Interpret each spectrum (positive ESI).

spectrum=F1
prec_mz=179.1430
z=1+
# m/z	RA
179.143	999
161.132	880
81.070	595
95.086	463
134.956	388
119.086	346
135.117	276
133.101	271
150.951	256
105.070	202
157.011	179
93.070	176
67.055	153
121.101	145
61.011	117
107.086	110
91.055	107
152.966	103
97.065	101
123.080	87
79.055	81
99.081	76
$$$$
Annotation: By mass alone: 161.132 C12H17+, 119.086 C9H11+, 107.086 C8H11+, 105.070 C8H9+, 99.081 C6H11O+, 97.065 C6H9O+, 95.086 C7H11+, 93.070 C7H9+, 91.055 C7H7+, 81.070 C6H9+, 79.055 C6H7+, 67.055 C5H7+. tR 173 s.

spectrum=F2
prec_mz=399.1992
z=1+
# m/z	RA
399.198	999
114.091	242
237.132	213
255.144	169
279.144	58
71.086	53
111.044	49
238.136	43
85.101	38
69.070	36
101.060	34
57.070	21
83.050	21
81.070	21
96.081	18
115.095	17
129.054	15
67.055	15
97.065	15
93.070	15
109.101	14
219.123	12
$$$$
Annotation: By mass alone: 114.091 C6H12NO+, 111.044 C6H7O2+, 109.101 C8H13+, 101.060 C5H9O2+, 97.065 C6H9O+, 96.081 C6H10N+, 93.070 C7H9+, 85.101 C6H13+, 83.050 C5H7O+, 81.070 C6H9+, 71.086 C5H11+, 69.070 C5H9+, 67.055 C5H7+, 57.070 C4H9+. tR 173 s.

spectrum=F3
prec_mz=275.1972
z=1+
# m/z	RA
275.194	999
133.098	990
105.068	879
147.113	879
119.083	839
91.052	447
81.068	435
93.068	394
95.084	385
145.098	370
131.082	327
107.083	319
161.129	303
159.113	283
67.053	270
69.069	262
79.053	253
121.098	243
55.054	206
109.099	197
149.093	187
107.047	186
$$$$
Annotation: By mass alone: 161.129 C7H17N2O2+, 159.113 C7H15N2O2+, 149.093 C5H13N2O3+, 145.098 C6H13N2O2+, 55.054 C4H7+. tR 175 s.

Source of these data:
Organism or sample type: Euphorbiaceae
MS platform: Q-Exactive Plus
Preparation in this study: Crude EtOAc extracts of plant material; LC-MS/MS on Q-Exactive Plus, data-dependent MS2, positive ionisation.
Extract: ethyl acetate
Method: Q-Exactive Plus, ddMS2, positive mode
Setting: New Caledonia
Material: plant crude extract
Project: New Caledonian Euphorbiaceae part2
